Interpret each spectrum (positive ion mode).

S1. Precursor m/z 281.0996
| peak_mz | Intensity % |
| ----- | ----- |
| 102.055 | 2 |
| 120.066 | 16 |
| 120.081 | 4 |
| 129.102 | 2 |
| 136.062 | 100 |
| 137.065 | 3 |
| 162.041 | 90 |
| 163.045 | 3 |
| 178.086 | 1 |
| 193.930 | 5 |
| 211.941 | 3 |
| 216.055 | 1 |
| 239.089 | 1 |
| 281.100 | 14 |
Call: Tentatively 3-hydroxy-2-(7H-purin-6-ylcarbamoylamino)butanoic acid, CC(O)C(NC(=O)Nc1ncnc2nc[nH]c12)C(=O)O (C10H12N6O4, [M+H]+). RT = 1.1 min.
Peak formulas, by exact mass: 120.066 = C4H10NO3+; 136.062 = C5H6N5+; 162.041 = C6H4N5O+; 281.100 = precursor
Ranked candidates for C10H12N6O4 [M+H]+: 3-hydroxy-2-(7H-purin-6-ylcarbamoylamino)butanoic acid, CC(O)C(NC(=O)Nc1ncnc2nc[nH]c12)C(=O)O: 0.66; none of these: 0.34

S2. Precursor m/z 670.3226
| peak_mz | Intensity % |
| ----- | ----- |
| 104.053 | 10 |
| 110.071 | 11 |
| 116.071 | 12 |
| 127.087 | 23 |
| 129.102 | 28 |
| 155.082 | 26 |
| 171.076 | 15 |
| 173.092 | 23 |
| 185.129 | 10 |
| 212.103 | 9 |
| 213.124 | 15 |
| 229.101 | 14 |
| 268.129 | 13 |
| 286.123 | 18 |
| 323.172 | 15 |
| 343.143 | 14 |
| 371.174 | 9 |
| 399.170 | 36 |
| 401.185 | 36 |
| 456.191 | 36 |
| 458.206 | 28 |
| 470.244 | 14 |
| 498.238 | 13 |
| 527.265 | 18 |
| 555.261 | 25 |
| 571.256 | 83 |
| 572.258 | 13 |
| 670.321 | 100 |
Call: Small ions: 173.092 C7H13N2O3+, 171.076 C7H11N2O3+, 155.082 C7H11N2O2+, 129.102 C6H13N2O+, 127.087 C6H11N2O+, 116.071 C5H10NO2+, 110.071 C5H8N3+. Formula: undetermined. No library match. RT = 2.1 min

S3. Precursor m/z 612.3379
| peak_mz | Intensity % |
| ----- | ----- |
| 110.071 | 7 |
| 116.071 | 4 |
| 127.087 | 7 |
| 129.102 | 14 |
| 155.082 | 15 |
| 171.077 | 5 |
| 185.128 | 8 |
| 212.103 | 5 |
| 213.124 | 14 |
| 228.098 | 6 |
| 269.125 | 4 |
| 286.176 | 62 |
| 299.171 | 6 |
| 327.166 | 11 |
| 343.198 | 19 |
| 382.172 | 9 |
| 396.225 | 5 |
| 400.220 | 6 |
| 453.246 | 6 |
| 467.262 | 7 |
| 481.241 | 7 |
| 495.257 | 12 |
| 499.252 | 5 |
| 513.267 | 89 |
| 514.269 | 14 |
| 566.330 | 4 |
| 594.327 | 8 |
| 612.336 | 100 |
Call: Small ions: 171.077 C7H11N2O3+, 155.082 C7H11N2O2+, 129.102 C6H13N2O+, 127.087 C6H11N2O+, 110.071 C5H8N3+. Formula: undetermined. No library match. RT = 2.2 min

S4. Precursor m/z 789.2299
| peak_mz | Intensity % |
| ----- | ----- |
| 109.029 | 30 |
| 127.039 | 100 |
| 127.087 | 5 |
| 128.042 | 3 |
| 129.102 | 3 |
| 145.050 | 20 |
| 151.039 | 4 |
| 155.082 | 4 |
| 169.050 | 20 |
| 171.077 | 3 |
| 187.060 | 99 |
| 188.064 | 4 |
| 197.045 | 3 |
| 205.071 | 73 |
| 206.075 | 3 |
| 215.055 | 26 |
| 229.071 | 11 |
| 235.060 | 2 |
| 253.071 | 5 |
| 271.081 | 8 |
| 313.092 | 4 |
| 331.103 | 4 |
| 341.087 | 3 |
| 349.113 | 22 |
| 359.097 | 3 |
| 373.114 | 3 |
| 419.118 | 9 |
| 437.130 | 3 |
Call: Small ions: 169.050 C8H9O4+, 145.050 C6H9O4+, 127.039 C6H7O3+, 109.029 C6H5O2+. Formula: undetermined. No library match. RT = 2.4 min

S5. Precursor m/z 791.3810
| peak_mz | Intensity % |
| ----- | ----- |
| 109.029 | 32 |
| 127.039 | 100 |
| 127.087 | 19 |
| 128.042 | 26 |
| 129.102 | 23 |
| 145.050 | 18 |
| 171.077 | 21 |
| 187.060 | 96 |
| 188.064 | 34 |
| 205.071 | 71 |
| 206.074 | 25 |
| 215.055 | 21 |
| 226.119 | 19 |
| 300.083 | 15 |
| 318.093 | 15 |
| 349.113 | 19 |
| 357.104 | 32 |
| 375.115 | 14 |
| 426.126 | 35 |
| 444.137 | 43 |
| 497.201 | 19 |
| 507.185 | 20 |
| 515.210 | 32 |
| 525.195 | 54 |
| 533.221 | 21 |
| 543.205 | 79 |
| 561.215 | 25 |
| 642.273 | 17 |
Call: Small ions: 171.077 C7H11N2O3+, 145.050 C6H9O4+, 129.102 C6H13N2O+, 127.087 C6H11N2O+, 127.039 C6H7O3+, 109.029 C6H5O2+. Formula: undetermined. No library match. RT = 2.7 min

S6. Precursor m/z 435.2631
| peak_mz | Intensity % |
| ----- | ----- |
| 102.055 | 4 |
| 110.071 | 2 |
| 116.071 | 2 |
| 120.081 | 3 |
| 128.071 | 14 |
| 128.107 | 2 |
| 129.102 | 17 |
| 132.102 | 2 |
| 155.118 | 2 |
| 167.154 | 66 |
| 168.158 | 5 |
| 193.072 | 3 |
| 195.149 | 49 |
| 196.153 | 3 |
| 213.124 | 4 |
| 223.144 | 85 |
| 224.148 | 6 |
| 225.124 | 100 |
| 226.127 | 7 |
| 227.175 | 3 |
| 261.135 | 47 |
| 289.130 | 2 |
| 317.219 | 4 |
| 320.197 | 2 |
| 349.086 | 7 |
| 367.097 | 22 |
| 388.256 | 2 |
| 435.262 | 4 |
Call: Small ions: 167.154 C10H19N2+, 129.102 C6H13N2O+, 128.071 C6H10NO2+. Formula: undetermined. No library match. RT = 3.0 min

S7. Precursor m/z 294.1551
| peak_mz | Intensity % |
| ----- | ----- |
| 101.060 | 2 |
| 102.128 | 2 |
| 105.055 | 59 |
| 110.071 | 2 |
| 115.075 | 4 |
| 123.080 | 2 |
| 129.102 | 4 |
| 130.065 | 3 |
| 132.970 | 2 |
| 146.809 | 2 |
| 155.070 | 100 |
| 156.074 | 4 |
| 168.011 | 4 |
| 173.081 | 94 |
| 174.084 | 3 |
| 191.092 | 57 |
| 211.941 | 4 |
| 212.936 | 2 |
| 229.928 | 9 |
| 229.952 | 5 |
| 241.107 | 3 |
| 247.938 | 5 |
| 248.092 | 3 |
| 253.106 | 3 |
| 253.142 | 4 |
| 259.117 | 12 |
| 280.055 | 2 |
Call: [M+NH4]+ of C12H20O7; a weak lead is 3R-[3R-(3R-Hydroxybutyryloxy)-butyryloxy)buteric acid, CC(O)CC(=O)OC(C)CC(=O)OC(C)CC(=O)O or something close to it. RT = 3.1 min.
Peak formulas, by exact mass: 105.055 = C4H9O3+; 155.070 = C8H11O3+; 173.081 = C8H13O4+; 191.092 = C8H15O5+; 259.117 = C12H19O6+ loss of H2O + NH3
Ranked candidates for C12H20O7 [M+NH4]+: 3R-[3R-(3R-Hydroxybutyryloxy)-butyryloxy)buteric acid, CC(O)CC(=O)OC(C)CC(=O)OC(C)CC(=O)O: 0.43; 2-[3-(4-hydroxybutanoyloxy)butanoyloxy]butanoic acid, CCC(OC(=O)CC(C)OC(=O)CCCO)C(=O)O: 0.05; none of these: 0.52

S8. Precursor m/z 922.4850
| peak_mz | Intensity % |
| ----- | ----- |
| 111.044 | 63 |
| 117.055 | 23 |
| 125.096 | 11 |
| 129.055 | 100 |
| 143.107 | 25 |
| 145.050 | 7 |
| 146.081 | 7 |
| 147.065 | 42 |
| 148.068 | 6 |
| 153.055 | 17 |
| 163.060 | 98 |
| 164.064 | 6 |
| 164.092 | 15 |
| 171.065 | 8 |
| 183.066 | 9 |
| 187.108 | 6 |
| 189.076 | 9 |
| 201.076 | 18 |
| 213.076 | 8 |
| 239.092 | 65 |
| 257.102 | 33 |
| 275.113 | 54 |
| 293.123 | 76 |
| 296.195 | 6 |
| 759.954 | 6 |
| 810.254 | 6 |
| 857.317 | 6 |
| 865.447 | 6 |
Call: Best ion formula, uncertain: C40H76NO22+. RT = 3.7 min.
Peak formulas, by exact mass: 111.044 = C6H7O2+; 117.055 = C5H9O3+; 125.096 = C8H13O+; 129.055 = C6H9O3+; 143.107 = C8H15O2+; 145.050 = C6H9O4+; 147.065 = C6H11O4+; 153.055 = C8H9O3+; 163.060 = C6H11O5+; 164.092 = C6H14NO4+; 171.065 = C8H11O4+; 183.066 = C9H11O4+; 189.076 = C8H13O5+; 201.076 = C9H13O5+; 213.076 = C10H13O5+; 239.092 = C12H15O5+; 257.102 = C12H17O6+; 275.113 = C12H19O7+; 293.123 = C12H21O8+
Ranked candidates for C40H72O22 [M+NH4]+: CCCCCCCCCCCCCCCC(=O)OCC1OC(OCC2OC(OC3C(CO)OC(O)C(O)C3O)C(O)C(O)C2O)C(O)C(O)C1OC1OC(CO)C(O)C(O)C1O: 0.05; CCCCC(CCCCCCCCC(O)CC(=O)O)OC1OC(COC2OC(C)C(O)C(O)C2O)C(O)C(O)C1OC1OC(CO)C(O)C(O)C1OC1OC(C)C(O)C(O)C1O: 0.05; CCCCCCCCCC(CCCC(O)CC(=O)O)OC1OC(COC2OC(C)C(O)C(O)C2O)C(O)C(O)C1OC1OC(CO)C(O)C(O)C1OC1OC(C)C(O)C(O)C1O: 0.04; none of these: 0.86

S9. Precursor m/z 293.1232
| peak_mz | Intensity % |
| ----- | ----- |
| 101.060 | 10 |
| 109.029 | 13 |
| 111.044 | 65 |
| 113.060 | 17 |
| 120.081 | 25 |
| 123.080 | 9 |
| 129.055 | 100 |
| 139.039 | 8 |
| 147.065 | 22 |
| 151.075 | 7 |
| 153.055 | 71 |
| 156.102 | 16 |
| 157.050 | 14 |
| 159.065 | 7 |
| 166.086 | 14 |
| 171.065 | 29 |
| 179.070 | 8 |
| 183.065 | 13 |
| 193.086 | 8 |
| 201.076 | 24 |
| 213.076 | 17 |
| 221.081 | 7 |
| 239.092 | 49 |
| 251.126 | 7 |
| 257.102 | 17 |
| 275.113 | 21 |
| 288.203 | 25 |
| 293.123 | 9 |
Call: Losses from the precursor: H2O to 275.113, 3 H2O to 239.092, C6H10O4 to 147.065, C6H12O6 to 113.060. Small ions: 159.065 C7H11O4+, 156.102 C8H14NO2+, 129.055 C6H9O3+, 123.080 C8H11O+, 120.081 C8H10N+, 113.060 C6H9O2+, 111.044 C6H7O2+, 101.060 C5H9O2+. Formula: undetermined. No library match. RT = 3.7 min

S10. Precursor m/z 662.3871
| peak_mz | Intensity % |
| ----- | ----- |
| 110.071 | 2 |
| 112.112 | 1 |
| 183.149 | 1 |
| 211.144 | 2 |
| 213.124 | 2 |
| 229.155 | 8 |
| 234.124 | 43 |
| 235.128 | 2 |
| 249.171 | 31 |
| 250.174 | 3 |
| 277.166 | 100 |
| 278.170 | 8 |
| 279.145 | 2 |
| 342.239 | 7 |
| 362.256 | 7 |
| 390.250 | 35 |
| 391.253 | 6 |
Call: Formula: undetermined. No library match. RT = 3.9 min

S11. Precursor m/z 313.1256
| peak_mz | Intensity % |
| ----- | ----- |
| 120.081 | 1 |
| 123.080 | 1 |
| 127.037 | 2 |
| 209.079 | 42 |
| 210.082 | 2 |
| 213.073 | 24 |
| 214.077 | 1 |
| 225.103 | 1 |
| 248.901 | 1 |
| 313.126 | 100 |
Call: Tentatively COC(=O)CC(C)OC(=O)CC(C)OC(=O)CC(C)O (C13H22O7, [M+Na]+). RT = 3.9 min.
Peak formulas, by exact mass: 127.037 = C4H8NaO3+; 209.079 = C9H14NaO4+; 213.073 = C8H14NaO5+; 313.126 = precursor
Ranked candidates for C13H22O7 [M+Na]+: COC(=O)CC(C)OC(=O)CC(C)OC(=O)CC(C)O: 0.61; none of these: 0.39

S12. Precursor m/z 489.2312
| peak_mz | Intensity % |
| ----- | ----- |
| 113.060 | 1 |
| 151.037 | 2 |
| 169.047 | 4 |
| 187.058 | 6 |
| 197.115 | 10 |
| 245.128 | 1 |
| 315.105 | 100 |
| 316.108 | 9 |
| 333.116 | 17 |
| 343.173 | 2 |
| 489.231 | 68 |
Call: Best ion formula, uncertain: C21H38NaO11+. RT = 4.2 min.
Peak formulas, by exact mass: 169.047 = C6H10NaO4+; 187.058 = C6H12NaO5+; 197.115 = C9H18NaO3+; 315.105 = C12H20NaO8+; 333.116 = C12H22NaO9+; 489.231 = precursor

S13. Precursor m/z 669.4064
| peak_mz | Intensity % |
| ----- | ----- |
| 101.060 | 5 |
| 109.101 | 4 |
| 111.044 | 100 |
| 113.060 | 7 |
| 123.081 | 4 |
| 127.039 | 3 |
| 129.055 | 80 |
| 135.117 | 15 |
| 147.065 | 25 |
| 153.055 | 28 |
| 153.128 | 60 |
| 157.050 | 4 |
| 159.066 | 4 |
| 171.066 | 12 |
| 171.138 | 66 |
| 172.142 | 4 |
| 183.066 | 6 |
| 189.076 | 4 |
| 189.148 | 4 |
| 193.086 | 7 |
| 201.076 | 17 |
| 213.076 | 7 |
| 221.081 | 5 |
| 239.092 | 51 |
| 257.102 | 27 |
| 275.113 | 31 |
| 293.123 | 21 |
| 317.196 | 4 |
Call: Best ion formula, uncertain: C32H61O14+. RT = 4.8 min.
Peak formulas, by exact mass: 101.060 = C5H9O2+; 111.044 = C6H7O2+; 113.060 = C6H9O2+; 123.081 = C8H11O+; 129.055 = C6H9O3+; 135.117 = C10H15+; 147.065 = C6H11O4+; 153.055 = C8H9O3+; 153.128 = C10H17O+; 157.050 = C7H9O4+; 159.066 = C7H11O4+; 171.066 = C8H11O4+; 171.138 = C10H19O2+; 183.066 = C9H11O4+; 193.086 = C11H13O3+; 201.076 = C9H13O5+; 213.076 = C10H13O5+; 221.081 = C12H13O4+; 239.092 = C12H15O5+; 257.102 = C12H17O6+; 275.113 = C12H19O7+; 293.123 = C12H21O8+; 317.196 = C16H29O6+

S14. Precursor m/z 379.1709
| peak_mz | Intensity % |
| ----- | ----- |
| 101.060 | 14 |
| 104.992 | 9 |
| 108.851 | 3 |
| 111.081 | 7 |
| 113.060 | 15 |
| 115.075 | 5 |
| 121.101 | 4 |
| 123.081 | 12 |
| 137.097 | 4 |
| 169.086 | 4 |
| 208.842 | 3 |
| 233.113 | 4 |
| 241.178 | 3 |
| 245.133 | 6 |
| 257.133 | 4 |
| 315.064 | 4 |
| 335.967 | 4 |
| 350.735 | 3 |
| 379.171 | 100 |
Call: Losses from the precursor: C6H10O4 to 233.113. Small ions: 137.097 C9H13O+, 123.081 C8H11O+, 121.101 C9H13+, 115.075 C6H11O2+, 113.060 C6H9O2+, 111.081 C7H11O+, 101.060 C5H9O2+. Formula: undetermined. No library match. RT = 4.8 min

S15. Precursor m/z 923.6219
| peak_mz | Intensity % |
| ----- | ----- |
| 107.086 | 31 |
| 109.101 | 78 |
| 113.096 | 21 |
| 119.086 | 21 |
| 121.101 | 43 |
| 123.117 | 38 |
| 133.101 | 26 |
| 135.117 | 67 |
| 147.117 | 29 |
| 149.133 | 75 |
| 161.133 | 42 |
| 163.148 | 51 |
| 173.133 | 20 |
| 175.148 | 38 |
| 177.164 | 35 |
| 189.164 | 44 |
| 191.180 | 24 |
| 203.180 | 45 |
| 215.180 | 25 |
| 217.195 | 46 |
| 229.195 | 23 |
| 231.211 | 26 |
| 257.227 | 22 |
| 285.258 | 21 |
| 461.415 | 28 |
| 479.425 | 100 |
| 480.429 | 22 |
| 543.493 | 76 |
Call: Small ions: 173.133 C13H17+, 163.148 C12H19+, 161.133 C12H17+, 149.133 C11H17+, 147.117 C11H15+, 135.117 C10H15+, 133.101 C10H13+, 123.117 C9H15+, 121.101 C9H13+, 119.086 C9H11+, 113.096 C7H13O+, 109.101 C8H13+, 107.086 C8H11+. Formula: undetermined. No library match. RT = 5.2 min

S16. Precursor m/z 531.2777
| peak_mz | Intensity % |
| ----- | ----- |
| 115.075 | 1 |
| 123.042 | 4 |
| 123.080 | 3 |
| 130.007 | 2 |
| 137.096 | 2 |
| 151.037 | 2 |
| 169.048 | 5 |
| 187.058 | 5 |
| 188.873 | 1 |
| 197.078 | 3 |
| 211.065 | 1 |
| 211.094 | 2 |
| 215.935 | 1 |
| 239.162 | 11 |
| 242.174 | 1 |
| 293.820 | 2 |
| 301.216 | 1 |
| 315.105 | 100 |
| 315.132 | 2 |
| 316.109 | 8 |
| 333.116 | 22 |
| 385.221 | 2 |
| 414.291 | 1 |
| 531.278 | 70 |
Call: Best ion formula, uncertain: C24H44NaO11+. RT = 5.6 min.
Peak formulas, by exact mass: 169.048 = C6H10NaO4+; 187.058 = C6H12NaO5+; 239.162 = C12H24NaO3+; 315.105 = C12H20NaO8+; 333.116 = C12H22NaO9+; 531.278 = precursor
Ranked candidates for C24H44O11 [M+Na]+: CCCCCCCCCC(CC(=O)O)OC1OC(C)C(O)C(O)C1OC1OC(C)C(O)C(O)C1O: 0.17; none of these: 0.83

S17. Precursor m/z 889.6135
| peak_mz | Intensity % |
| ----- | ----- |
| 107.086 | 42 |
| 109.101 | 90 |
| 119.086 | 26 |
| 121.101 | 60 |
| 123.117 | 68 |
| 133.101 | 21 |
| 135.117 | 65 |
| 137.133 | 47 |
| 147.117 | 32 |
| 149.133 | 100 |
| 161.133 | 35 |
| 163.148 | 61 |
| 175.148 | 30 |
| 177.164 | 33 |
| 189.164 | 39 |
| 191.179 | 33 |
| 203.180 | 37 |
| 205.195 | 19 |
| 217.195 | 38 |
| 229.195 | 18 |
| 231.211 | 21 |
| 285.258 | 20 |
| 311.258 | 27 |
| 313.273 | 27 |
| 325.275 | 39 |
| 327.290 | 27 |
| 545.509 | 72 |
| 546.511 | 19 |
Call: Small ions: 163.148 C12H19+, 161.133 C12H17+, 149.133 C11H17+, 147.117 C11H15+, 137.133 C10H17+, 135.117 C10H15+, 133.101 C10H13+, 123.117 C9H15+, 121.101 C9H13+, 119.086 C9H11+, 109.101 C8H13+, 107.086 C8H11+. Formula: undetermined. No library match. RT = 7.2 min

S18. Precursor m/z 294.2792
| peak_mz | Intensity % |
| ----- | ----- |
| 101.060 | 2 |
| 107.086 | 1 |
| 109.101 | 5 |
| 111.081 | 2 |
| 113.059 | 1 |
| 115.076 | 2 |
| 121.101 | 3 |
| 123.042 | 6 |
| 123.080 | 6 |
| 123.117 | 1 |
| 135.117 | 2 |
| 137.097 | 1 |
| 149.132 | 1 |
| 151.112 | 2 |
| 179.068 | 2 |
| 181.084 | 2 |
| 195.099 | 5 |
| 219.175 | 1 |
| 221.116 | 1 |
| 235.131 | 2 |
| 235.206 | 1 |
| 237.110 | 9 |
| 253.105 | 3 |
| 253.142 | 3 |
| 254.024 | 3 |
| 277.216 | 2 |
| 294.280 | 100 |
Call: Best ion formula, uncertain: C19H36NO+. RT = 7.2 min

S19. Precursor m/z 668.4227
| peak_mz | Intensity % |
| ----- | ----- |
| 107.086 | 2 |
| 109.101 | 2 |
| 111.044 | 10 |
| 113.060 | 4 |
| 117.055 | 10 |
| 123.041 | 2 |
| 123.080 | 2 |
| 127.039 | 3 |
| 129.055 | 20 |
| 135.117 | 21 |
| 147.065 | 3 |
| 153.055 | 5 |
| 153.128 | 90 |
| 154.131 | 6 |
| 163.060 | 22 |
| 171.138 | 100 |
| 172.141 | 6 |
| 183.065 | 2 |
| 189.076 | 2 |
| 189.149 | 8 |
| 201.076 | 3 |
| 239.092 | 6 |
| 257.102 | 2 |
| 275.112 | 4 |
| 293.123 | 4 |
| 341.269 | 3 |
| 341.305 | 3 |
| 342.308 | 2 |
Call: [M+NH4]+ of C32H58O13; a weak lead is Rha-Rha-C10-C10, CCCCCCCC(CC(=O)O)OC(=O)CC(CCCCCCC)OC1OC(C)C(O)C(O)C1OC1OC(C)C(O)C(O)C1O or something close to it. RT = 7.5 min.
Peak formulas, by exact mass: 111.044 = C6H7O2+; 117.055 = C5H9O3+; 129.055 = C6H9O3+; 135.117 = C10H15+; 153.055 = C8H9O3+; 153.128 = C10H17O+; 163.060 = C6H11O5+; 171.138 = C10H19O2+; 189.149 = C10H21O3+; 239.092 = C12H15O5+; 275.112 = C12H19O7+
Ranked candidates for C32H58O13 [M+NH4]+: Rha-Rha-C10-C10, CCCCCCCC(CC(=O)O)OC(=O)CC(CCCCCCC)OC1OC(C)C(O)C(O)C1OC1OC(C)C(O)C(O)C1O: 0.35; CCCCCCCC(CC(=O)O)OC(=O)CC(CCCCCCC)OC1OC(C)C(O)C(OC2OC(C)C(O)C(O)C2O)C1O: 0.09; none of these: 0.56

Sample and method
Organism: Variovorax sp. YR634
Mass spectrometer: Q Exactive
Study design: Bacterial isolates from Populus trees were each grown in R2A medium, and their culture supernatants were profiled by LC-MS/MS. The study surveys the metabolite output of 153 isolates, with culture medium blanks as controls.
Material: culture supernatant
Method: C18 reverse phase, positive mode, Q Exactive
Medium: R2A
Extract: methanol-water (1:1)
Strain: Variovorax sp. YR634
Title: Populus trees 153 microbial isolates
